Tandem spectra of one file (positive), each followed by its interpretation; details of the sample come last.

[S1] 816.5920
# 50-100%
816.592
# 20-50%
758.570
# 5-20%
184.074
Ion formula C48H83NO7P+; adduct and structure open. Observed at 6.7 min.

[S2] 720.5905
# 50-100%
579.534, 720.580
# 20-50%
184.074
A weak lead: PC O-32:0, C40H83NO7P, [M]+. Observed at 7.3 min.
Peak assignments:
- 184.074: C5H15NO4P+
- 579.534: C37H71O4+ (loss of C3H12NO3P)

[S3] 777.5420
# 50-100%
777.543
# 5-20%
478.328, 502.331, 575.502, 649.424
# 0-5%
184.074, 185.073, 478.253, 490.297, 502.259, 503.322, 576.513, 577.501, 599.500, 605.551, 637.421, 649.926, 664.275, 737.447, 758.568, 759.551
Best ion formula, uncertain: C45H78O8P+. Another ion of the same compound would help confirm this. Observed at 6.4 min.

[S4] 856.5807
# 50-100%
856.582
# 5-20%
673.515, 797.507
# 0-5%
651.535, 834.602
Likely formula C48H84NO8P ([M+Na]+, ion C48H84NNaO8P+). Class: Glycerophospholipids. Observed at 6.9 min.
Peak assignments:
- 797.507: C45H75NaO8P+ (loss of C3H9N)
- 856.582: precursor

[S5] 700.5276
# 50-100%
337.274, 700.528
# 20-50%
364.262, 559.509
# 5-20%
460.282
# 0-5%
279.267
A weak lead: PE O-34:3, C39H74NO7P, [M+H]+. Observed at 6.8 min.
Peak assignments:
- 279.267: C19H35O+
- 337.274: C21H37O3+
- 364.262: C18H39NO4P+
- 460.282: C23H43NO6P+
- 559.509: C37H67O3+ (loss of C2H8NO4P)
- 700.528: precursor

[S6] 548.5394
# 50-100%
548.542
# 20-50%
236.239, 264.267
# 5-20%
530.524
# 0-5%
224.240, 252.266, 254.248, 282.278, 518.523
Ion formula C36H70NO2+; adduct and structure open. Another ion of the same compound would help confirm this. Observed at 7.4 min.

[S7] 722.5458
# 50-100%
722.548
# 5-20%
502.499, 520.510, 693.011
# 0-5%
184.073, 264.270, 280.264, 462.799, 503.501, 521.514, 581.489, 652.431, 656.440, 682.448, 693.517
Best ion formula, uncertain: C40H78NNaO6P+. Another ion of the same compound would help confirm this. Observed at 6.0 min.
Peak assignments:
- 264.270: C18H34N+
- 280.264: C18H34NO+
- 502.499: C34H64NO+
- 520.510: C34H66NO2+
- 693.517: C39H75NaO6P+ (loss of CH3N)
- 722.548: precursor

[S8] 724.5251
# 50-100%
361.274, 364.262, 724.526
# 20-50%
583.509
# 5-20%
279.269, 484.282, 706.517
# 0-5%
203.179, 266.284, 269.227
A weak lead: PE O-36:5, C41H74NO7P, [M+H]+. Observed at 6.7 min.
Peak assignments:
- 203.179: C15H23+
- 266.284: C18H36N+
- 269.227: C20H29+
- 279.269: C19H35O+
- 361.274: C23H37O3+
- 364.262: C18H39NO4P+
- 484.282: C25H43NO6P+
- 583.509: C39H67O3+ (loss of C2H8NO4P)
- 706.517: C41H73NO6P+ (loss of H2O)
- 724.526: precursor

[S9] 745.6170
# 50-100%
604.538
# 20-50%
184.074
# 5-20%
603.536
Ion formula C42H86N2O6P+; adduct and structure open. Observed at 7.0 min.

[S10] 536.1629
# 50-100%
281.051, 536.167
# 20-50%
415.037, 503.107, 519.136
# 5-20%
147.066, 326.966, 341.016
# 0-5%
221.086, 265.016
Reads as siloxane background ion. Observed at 6.9 min.

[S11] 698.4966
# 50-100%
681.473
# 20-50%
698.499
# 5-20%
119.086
Best ion formula, uncertain: C42H68NO7+. Observed at 6.1 min.
Possible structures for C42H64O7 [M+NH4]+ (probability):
- CCCCCCCCCCCCCCCCCC(=O)OCC(O)C1OC(c2ccc(C)c(C)c2)OC2COC(c3ccc(C)c(C)c3)OC21: 14%
- other: 86%
Peak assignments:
- 119.086: C9H11+
- 681.473: C42H65O7+ (loss of NH3)
- 698.499: precursor

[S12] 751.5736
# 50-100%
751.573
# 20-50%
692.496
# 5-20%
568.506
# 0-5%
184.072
Ion formula C41H81N2NaO6P+; adduct and structure open. Observed at 6.2 min.

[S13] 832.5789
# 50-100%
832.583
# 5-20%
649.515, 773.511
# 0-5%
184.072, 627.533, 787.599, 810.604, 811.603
Likely formula C46H84NO8P ([M+Na]+, ion C46H84NNaO8P+). Class: Glycerophospholipids. Observed at 7.0 min.
Peak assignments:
- 773.511: C43H75NaO8P+ (loss of C3H9N)
- 832.583: precursor

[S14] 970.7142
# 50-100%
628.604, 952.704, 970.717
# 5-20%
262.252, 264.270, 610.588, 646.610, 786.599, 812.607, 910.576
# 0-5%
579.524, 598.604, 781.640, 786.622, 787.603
Ion formula C54H100NO13+; adduct and structure open. Class: Sphingolipids. Observed at 7.3 min.
Peak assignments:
- 262.252: C18H32N+
- 264.270: C18H34N+
- 628.604: C42H78NO2+
- 781.640: C43H89O11+ (loss of C11H11NO2)
- 786.599: C40H84NO13+ (loss of C14H16)
- 812.607: C42H86NO13+ (loss of C12H14)
- 970.717: precursor

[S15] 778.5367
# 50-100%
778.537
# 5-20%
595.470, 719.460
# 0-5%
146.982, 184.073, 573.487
Best ion formula, uncertain: C42H78NNaO8P+. Class: Glycerophospholipids. Observed at 5.9 min.
Peak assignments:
- 146.982: C2H5NaO4P+
- 719.460: C39H69NaO8P+ (loss of C3H9N)
- 778.537: precursor

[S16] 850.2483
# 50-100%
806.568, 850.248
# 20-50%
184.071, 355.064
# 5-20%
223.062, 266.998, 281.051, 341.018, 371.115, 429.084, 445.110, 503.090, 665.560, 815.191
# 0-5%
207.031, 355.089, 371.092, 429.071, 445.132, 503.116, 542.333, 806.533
Reads as siloxane background ion. This scan alone may not settle the call. Observed at 6.2 min.

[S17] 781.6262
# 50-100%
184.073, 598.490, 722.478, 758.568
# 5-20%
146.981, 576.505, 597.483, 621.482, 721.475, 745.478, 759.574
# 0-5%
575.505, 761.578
Best ion formula, uncertain: C45H86N2O6P+. This scan alone may not settle the call. Observed at 6.4 min.

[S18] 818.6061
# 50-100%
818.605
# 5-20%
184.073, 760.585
Likely formula C48H84NO7P ([M+H]+, ion C48H85NO7P+). Observed at 6.8 min.
Peak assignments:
- 184.073: C5H15NO4P+
- 818.605: precursor

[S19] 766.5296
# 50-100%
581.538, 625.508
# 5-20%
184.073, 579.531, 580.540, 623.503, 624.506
Best ion formula, uncertain: C43H75NO8P+. What was isolated is the M+2 isotope of that ion. Observed at 6.2 min.

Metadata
Species: Homo sapiens
Method: positive mode
Material: postmortem serum
Clinical group: Sudden Infant Death Syndrome
Project: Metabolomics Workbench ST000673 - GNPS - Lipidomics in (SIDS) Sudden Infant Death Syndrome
